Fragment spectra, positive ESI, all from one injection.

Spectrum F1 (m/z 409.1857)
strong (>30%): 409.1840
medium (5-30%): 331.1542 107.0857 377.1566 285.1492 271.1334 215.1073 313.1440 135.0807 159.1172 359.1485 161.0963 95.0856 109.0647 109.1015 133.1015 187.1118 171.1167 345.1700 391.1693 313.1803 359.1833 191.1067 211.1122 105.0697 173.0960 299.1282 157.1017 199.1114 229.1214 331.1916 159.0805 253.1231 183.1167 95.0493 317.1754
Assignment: Probably not a sample metabolite as such: calcium adduct ion, CaC17H36NO5Cl+. (p = 0.63). It comes off at 488 s.

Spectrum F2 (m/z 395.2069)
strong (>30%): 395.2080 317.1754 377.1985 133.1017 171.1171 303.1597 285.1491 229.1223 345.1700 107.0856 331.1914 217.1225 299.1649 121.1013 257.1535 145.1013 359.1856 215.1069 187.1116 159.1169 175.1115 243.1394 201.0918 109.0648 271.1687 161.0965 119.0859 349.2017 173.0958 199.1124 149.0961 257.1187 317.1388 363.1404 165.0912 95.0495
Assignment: Ion C21H31O7+, likely [M+H]+ of C21H30O7; structure open. (p = 0.88). It comes off at 490 s.
Peaks: m/z 95.0495 C6H7O+; m/z 107.0856 C8H11+; m/z 109.0648 C7H9O+; m/z 119.0859 C9H11+; m/z 121.1013 C9H13+; m/z 133.1017 C10H13+; m/z 149.0961 C10H13O+; m/z 159.1169 C12H15+; m/z 161.0965 C11H13O+; m/z 165.0912 C10H13O2+; m/z 171.1171 C13H15+; m/z 173.0958 C12H13O+; m/z 175.1115 C12H15O+; m/z 187.1116 C13H15O+; m/z 199.1124 C14H15O+; m/z 201.0918 C13H13O2+; m/z 215.1069 C14H15O2+; m/z 217.1225 C14H17O2+; m/z 229.1223 C15H17O2+; m/z 257.1535 C17H21O2+; m/z 271.1687 C18H23O2+; m/z 285.1491 C18H21O3+; m/z 299.1649 C19H23O3+ loss of C2H8O4; m/z 303.1597 C18H23O4+ loss of C3H8O3; m/z 317.1388 C18H21O5+ loss of C3H10O2; m/z 317.1754 C19H25O4+ loss of C2H6O3; m/z 331.1914 C20H27O4+ loss of CH2O2 + H2O; m/z 345.1700 C20H25O5+ loss of CH6O2; m/z 349.2017 C20H29O5+ loss of CH2O2; m/z 359.1856 C21H27O5+ loss of 2 H2O; m/z 395.2080 precursor

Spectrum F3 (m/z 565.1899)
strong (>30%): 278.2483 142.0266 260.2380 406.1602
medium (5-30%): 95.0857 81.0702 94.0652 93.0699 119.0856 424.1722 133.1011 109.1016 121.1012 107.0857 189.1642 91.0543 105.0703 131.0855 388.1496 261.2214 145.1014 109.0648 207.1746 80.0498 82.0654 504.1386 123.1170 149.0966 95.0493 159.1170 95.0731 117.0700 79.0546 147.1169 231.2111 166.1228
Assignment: Neutral losses: C2H8NO4P to 424.1722. By mass alone: 166.1228 C10H16NO+, 159.1170 C12H15+, 149.0966 C10H13O+, 147.1169 C11H15+, 133.1011 C10H13+, 131.0855 C10H11+, 123.1170 C9H15+, 121.1012 C9H13+, 119.0856 C9H11+, 117.0700 C9H9+, 109.1016 C8H13+, 109.0648 C7H9O+, 107.0857 C8H11+, 105.0703 C8H9+, 95.0857 C7H11+, 95.0493 C6H7O+, 94.0652 C6H8N+, 93.0699 C7H9+, 91.0543 C7H7+, 82.0654 C5H8N+, 81.0702 C6H9+, 80.0498 C5H6N+, 79.0546 C6H7+. It comes off at 494 s.

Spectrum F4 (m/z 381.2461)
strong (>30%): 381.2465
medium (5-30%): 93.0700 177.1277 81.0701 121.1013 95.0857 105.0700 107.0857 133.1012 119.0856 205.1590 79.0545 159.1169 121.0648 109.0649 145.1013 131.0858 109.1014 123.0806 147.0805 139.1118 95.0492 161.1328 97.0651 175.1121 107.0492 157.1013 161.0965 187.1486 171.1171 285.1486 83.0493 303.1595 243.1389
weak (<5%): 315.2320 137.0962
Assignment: Formula candidates: C22H37O3S+ (score 0.57, explains 100%). If C22H37O3S+: main product ions: 315.2320 C21H31O2+, 205.1590 C14H21O+, 187.1486 C14H19+, 177.1277 C12H17O+, 175.1121 C12H15O+, 171.1171 C13H15+, 161.1328 C12H17+, 161.0965 C11H13O+, 159.1169 C12H15+, 157.1013 C12H13+, 147.0805 C10H11O+, 139.1118 C9H15O+, 137.0962 C9H13O+, 133.1012 C10H13+, 131.0858 C10H11+, 123.0806 C8H11O+, 121.1013 C9H13+, 121.0648 C8H9O+, 119.0856 C9H11+, 109.1014 C8H13+, 109.0649 C7H9O+, 107.0857 C8H11+, 107.0492 C7H7O+, 105.0700 C8H9+, 97.0651 C6H9O+, 95.0857 C7H11+, 95.0492 C6H7O+, 93.0700 C7H9+, 83.0493 C5H7O+, 81.0701 C6H9+, 79.0545 C6H7+. It comes off at 495 s.

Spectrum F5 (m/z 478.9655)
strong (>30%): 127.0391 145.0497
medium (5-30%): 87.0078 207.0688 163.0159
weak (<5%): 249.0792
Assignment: By mass alone: 145.0497 C6H9O4+, 127.0391 C6H7O3+, 87.0078 C3H3O3+. It comes off at 500 s.

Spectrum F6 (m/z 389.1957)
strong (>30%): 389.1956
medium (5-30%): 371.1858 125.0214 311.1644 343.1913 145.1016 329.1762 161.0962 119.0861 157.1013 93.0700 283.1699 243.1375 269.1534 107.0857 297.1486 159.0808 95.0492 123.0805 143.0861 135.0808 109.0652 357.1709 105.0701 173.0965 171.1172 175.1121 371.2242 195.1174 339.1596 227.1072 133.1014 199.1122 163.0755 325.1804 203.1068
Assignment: [M+H]+ of C22H28O6, probably Quassin, COC1=C(C)C2CC(=O)OC3CC4C(C)=CC(OC)C(=O)C4(C)C(C1=O)C32C. (p = 0.75). It comes off at 500 s.
Chance of each structure for C22H28O6 [M+H]+: Quassin, COC1=C(C)C2CC(=O)OC3CC4C(C)=CC(OC)C(=O)C4(C)C(C1=O)C32C: 75%; COC1=CC(C)C2CC3OC(=O)C=C4C(C)C5OCOC5C(C43C)C2(C)C1=O: 7%; none of these: 18%
Peaks: m/z 93.0700 C7H9+; m/z 95.0492 C6H7O+; m/z 105.0701 C8H9+; m/z 107.0857 C8H11+; m/z 109.0652 C7H9O+; m/z 119.0861 C9H11+; m/z 123.0805 C8H11O+; m/z 133.1014 C10H13+; m/z 135.0808 C9H11O+; m/z 143.0861 C11H11+; m/z 157.1013 C12H13+; m/z 159.0808 C11H11O+; m/z 161.0962 C11H13O+; m/z 163.0755 C10H11O2+; m/z 171.1172 C13H15+; m/z 173.0965 C12H13O+; m/z 175.1121 C12H15O+; m/z 195.1174 C15H15+; m/z 199.1122 C14H15O+; m/z 203.1068 C13H15O2+; m/z 227.1072 C15H15O2+; m/z 243.1375 C16H19O2+; m/z 269.1534 C18H21O2+; m/z 283.1699 C19H23O2+; m/z 297.1486 C19H21O3+ loss of C3H8O3; m/z 311.1644 C20H23O3+ loss of C2H6O3; m/z 325.1804 C21H25O3+ loss of CH2O2 + H2O; m/z 329.1762 C20H25O4+ loss of C2H4O2; m/z 339.1596 C21H23O4+ loss of CH6O2; m/z 343.1913 C21H27O4+ loss of CH2O2; m/z 357.1709 C21H25O5+ loss of CH4O; m/z 371.1858 C22H27O5+ loss of H2O; m/z 389.1956 precursor

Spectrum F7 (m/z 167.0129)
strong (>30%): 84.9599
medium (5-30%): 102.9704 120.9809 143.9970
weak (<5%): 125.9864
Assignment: Likely inorganic or metal-containing ion. (p = 0.80). It comes off at 501 s.

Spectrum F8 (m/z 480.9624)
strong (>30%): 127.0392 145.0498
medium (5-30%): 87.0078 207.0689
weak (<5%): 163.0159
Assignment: By mass alone: 145.0498 C6H9O4+, 127.0392 C6H7O3+, 87.0078 C3H3O3+. It comes off at 501 s.

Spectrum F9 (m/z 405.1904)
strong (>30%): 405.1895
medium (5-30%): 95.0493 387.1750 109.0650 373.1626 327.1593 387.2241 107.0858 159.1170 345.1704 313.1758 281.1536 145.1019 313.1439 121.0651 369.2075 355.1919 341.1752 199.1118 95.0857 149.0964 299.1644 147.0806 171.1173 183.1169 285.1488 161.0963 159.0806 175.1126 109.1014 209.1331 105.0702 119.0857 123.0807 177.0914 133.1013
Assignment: Ion C22H29O7+, likely [M+H]+ of C22H28O7; structure open. (p = 0.80). It comes off at 502 s.
Chance of each structure for C22H28O7 [M+H]+: C=C1C(=O)C23CC1CCC2C12COC(O)C1C(C)(C)C(OC(C)=O)CC2OC3=O: 37%; C=C1C(=O)C23CC1CC(OC(C)=O)C2C12COC(O)C1C(C)(C)CCC2OC3=O: 7%; C=C1C(=O)C23C(=O)OC4CCC(C)(C)C5C(O)OCC45C2CCC1C3OC(C)=O: 5%; none of these: 51%
Peaks: m/z 95.0493 C6H7O+; m/z 95.0857 C7H11+; m/z 105.0702 C8H9+; m/z 107.0858 C8H11+; m/z 109.0650 C7H9O+; m/z 109.1014 C8H13+; m/z 119.0857 C9H11+; m/z 121.0651 C8H9O+; m/z 123.0807 C8H11O+; m/z 133.1013 C10H13+; m/z 147.0806 C10H11O+; m/z 149.0964 C10H13O+; m/z 159.0806 C11H11O+; m/z 159.1170 C12H15+; m/z 161.0963 C11H13O+; m/z 171.1173 C13H15+; m/z 175.1126 C12H15O+; m/z 177.0914 C11H13O2+; m/z 183.1169 C14H15+; m/z 199.1118 C14H15O+; m/z 209.1331 C16H17+; m/z 281.1536 C19H21O2+; m/z 285.1488 C18H21O3+; m/z 299.1644 C19H23O3+; m/z 313.1439 C19H21O4+ loss of C3H8O3; m/z 327.1593 C20H23O4+ loss of C2H6O3; m/z 341.1752 C21H25O4+ loss of CH2O2 + H2O; m/z 345.1704 C20H25O5+ loss of C2H4O2; m/z 405.1895 precursor

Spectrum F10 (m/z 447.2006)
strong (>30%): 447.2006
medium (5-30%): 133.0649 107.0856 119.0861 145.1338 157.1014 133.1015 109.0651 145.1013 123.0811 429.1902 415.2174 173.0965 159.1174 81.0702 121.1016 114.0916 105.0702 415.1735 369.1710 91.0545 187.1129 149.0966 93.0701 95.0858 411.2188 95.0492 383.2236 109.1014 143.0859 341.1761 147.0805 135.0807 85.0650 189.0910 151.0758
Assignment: Composition C24H31O8+; not identified further. This scan alone may not settle the call. (p = 0.94). It comes off at 505 s.
Peaks: m/z 81.0702 C6H9+; m/z 85.0650 C5H9O+; m/z 91.0545 C7H7+; m/z 93.0701 C7H9+; m/z 95.0492 C6H7O+; m/z 95.0858 C7H11+; m/z 105.0702 C8H9+; m/z 107.0856 C8H11+; m/z 109.0651 C7H9O+; m/z 109.1014 C8H13+; m/z 119.0861 C9H11+; m/z 121.1016 C9H13+; m/z 123.0811 C8H11O+; m/z 133.0649 C9H9O+; m/z 133.1015 C10H13+; m/z 135.0807 C9H11O+; m/z 143.0859 C11H11+; m/z 147.0805 C10H11O+; m/z 149.0966 C10H13O+; m/z 151.0758 C9H11O2+; m/z 157.1014 C12H13+; m/z 159.1174 C12H15+; m/z 173.0965 C12H13O+; m/z 187.1129 C13H15O+; m/z 189.0910 C12H13O2+; m/z 341.1761 C21H25O4+; m/z 369.1710 C22H25O5+ loss of C2H6O3; m/z 429.1902 C24H29O7+ loss of H2O; m/z 447.2006 precursor

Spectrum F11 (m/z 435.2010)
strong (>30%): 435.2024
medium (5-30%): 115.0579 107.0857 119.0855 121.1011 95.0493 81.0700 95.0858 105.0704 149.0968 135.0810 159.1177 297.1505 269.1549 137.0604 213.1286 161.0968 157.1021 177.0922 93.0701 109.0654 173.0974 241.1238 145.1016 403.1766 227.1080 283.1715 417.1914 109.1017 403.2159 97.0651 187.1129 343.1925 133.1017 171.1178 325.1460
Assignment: Composition C23H31O8+; not identified further. (p = 0.97). It comes off at 506 s.
Peaks: m/z 81.0700 C6H9+; m/z 93.0701 C7H9+; m/z 95.0493 C6H7O+; m/z 95.0858 C7H11+; m/z 97.0651 C6H9O+; m/z 105.0704 C8H9+; m/z 107.0857 C8H11+; m/z 109.0654 C7H9O+; m/z 109.1017 C8H13+; m/z 119.0855 C9H11+; m/z 121.1011 C9H13+; m/z 133.1017 C10H13+; m/z 135.0810 C9H11O+; m/z 137.0604 C8H9O2+; m/z 149.0968 C10H13O+; m/z 157.1021 C12H13+; m/z 159.1177 C12H15+; m/z 161.0968 C11H13O+; m/z 171.1178 C13H15+; m/z 187.1129 C13H15O+; m/z 213.1286 C15H17O+; m/z 403.1766 C22H27O7+ loss of CH4O; m/z 417.1914 C23H29O7+ loss of H2O; m/z 435.2024 precursor

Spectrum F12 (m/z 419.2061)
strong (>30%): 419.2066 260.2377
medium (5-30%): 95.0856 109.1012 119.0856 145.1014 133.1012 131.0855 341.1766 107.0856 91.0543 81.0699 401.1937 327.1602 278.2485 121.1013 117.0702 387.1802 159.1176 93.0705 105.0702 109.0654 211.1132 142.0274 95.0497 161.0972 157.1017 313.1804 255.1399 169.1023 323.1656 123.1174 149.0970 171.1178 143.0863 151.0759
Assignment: Composition C23H31O7+; not identified further. This scan alone may not settle the call. (p = 0.97). It comes off at 507 s.
Peaks: m/z 81.0699 C6H9+; m/z 91.0543 C7H7+; m/z 93.0705 C7H9+; m/z 95.0497 C6H7O+; m/z 95.0856 C7H11+; m/z 105.0702 C8H9+; m/z 107.0856 C8H11+; m/z 109.0654 C7H9O+; m/z 109.1012 C8H13+; m/z 117.0702 C9H9+; m/z 119.0856 C9H11+; m/z 121.1013 C9H13+; m/z 123.1174 C9H15+; m/z 131.0855 C10H11+; m/z 133.1012 C10H13+; m/z 143.0863 C11H11+; m/z 149.0970 C10H13O+; m/z 151.0759 C9H11O2+; m/z 157.1017 C12H13+; m/z 159.1176 C12H15+; m/z 161.0972 C11H13O+; m/z 169.1023 C13H13+; m/z 171.1178 C13H15+; m/z 313.1804 C20H25O3+; m/z 323.1656 C21H23O3+ loss of C2H8O4; m/z 327.1602 C20H23O4+ loss of C3H8O3; m/z 387.1802 C22H27O6+ loss of CH4O; m/z 419.2066 precursor

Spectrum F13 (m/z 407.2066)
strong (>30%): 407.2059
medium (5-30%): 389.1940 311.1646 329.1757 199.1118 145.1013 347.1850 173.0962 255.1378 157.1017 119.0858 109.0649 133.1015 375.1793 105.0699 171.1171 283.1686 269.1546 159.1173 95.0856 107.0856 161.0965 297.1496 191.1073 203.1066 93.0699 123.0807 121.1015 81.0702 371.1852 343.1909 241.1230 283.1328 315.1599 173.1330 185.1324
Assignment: Ion C22H31O7+, likely [M+H]+ of C22H30O7; structure open. (p = 0.71). It comes off at 508 s.
Peaks: m/z 81.0702 C6H9+; m/z 93.0699 C7H9+; m/z 95.0856 C7H11+; m/z 105.0699 C8H9+; m/z 107.0856 C8H11+; m/z 109.0649 C7H9O+; m/z 119.0858 C9H11+; m/z 121.1015 C9H13+; m/z 123.0807 C8H11O+; m/z 133.1015 C10H13+; m/z 157.1017 C12H13+; m/z 159.1173 C12H15+; m/z 161.0965 C11H13O+; m/z 171.1171 C13H15+; m/z 173.0962 C12H13O+; m/z 173.1330 C13H17+; m/z 185.1324 C14H17+; m/z 191.1073 C12H15O2+; m/z 199.1118 C14H15O+; m/z 203.1066 C13H15O2+; m/z 241.1230 C16H17O2+; m/z 255.1378 C17H19O2+; m/z 269.1546 C18H21O2+; m/z 283.1686 C19H23O2+; m/z 297.1496 C19H21O3+; m/z 311.1646 C20H23O3+ loss of C2H8O4; m/z 315.1599 C19H23O4+ loss of C3H8O3; m/z 329.1757 C20H25O4+ loss of C2H6O3; m/z 343.1909 C21H27O4+ loss of CH2O2 + H2O; m/z 347.1850 C20H27O5+ loss of C2H4O2; m/z 371.1852 C22H27O5+ loss of 2 H2O; m/z 375.1793 C21H27O6+ loss of CH4O; m/z 407.2059 precursor

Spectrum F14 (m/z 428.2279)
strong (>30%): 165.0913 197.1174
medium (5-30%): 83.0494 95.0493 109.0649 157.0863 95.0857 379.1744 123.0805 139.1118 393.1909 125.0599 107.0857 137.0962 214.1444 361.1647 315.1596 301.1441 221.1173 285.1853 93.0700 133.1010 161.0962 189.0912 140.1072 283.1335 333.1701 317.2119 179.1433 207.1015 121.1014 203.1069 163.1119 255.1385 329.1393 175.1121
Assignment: Ion C21H34NO8+, likely [M+NH4]+ of C21H30O8; structure open. This scan alone may not settle the call. (p = 0.90). It comes off at 509 s.
Peaks: m/z 83.0494 C5H7O+; m/z 93.0700 C7H9+; m/z 95.0493 C6H7O+; m/z 95.0857 C7H11+; m/z 107.0857 C8H11+; m/z 109.0649 C7H9O+; m/z 121.1014 C9H13+; m/z 123.0805 C8H11O+; m/z 125.0599 C7H9O2+; m/z 133.1010 C10H13+; m/z 137.0962 C9H13O+; m/z 139.1118 C9H15O+; m/z 157.0863 C8H13O3+; m/z 161.0962 C11H13O+; m/z 163.1119 C11H15O+; m/z 165.0913 C10H13O2+; m/z 175.1121 C12H15O+; m/z 179.1433 C12H19O+; m/z 189.0912 C12H13O2+; m/z 197.1174 C11H17O3+; m/z 203.1069 C13H15O2+; m/z 207.1015 C12H15O3+; m/z 214.1444 C11H20NO3+; m/z 221.1173 C13H17O3+; m/z 283.1335 C18H19O3+; m/z 285.1853 C19H25O2+; m/z 301.1441 C18H21O4+; m/z 315.1596 C19H23O4+; m/z 317.2119 C20H29O3+; m/z 329.1393 C19H21O5+ loss of C2H13NO3; m/z 333.1701 C19H25O5+ loss of C2H9NO3; m/z 361.1647 C20H25O6+ loss of CH9NO2; m/z 379.1744 C20H27O7+ loss of CH7NO; m/z 393.1909 C21H29O7+ loss of H2O + NH3

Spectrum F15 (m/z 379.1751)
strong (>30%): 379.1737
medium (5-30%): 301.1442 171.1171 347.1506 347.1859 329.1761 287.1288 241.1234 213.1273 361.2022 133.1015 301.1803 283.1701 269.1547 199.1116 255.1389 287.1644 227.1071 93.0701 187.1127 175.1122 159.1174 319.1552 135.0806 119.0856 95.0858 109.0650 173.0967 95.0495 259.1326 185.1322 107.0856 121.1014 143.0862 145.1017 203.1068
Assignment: Best ion formula, uncertain: C20H27O7+. (p = 0.89). It comes off at 509 s.
Peaks: m/z 93.0701 C7H9+; m/z 95.0495 C6H7O+; m/z 95.0858 C7H11+; m/z 107.0856 C8H11+; m/z 109.0650 C7H9O+; m/z 119.0856 C9H11+; m/z 121.1014 C9H13+; m/z 133.1015 C10H13+; m/z 135.0806 C9H11O+; m/z 143.0862 C11H11+; m/z 159.1174 C12H15+; m/z 171.1171 C13H15+; m/z 173.0967 C12H13O+; m/z 175.1122 C12H15O+; m/z 185.1322 C14H17+; m/z 187.1127 C13H15O+; m/z 199.1116 C14H15O+; m/z 203.1068 C13H15O2+; m/z 213.1273 C15H17O+; m/z 227.1071 C15H15O2+; m/z 241.1234 C16H17O2+; m/z 255.1389 C17H19O2+; m/z 259.1326 C16H19O3+; m/z 269.1547 C18H21O2+; m/z 283.1701 C19H23O2+ loss of CH4O5; m/z 287.1288 C17H19O4+ loss of C3H8O3; m/z 287.1644 C18H23O3+ loss of C2H4O4; m/z 301.1442 C18H21O4+ loss of C2H6O3; m/z 301.1803 C19H25O3+ loss of CH2O4; m/z 319.1552 C18H23O5+ loss of C2H4O2; m/z 379.1737 precursor

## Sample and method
Source given for the study: environmental samples
Instrument: Q Exactive
Setting: Station M
Extract: solid phase extraction (PPL), methanol
Method: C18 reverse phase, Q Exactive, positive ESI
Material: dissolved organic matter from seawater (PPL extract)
Dataset: Lab ETNP 2017 and 2018
MassIVE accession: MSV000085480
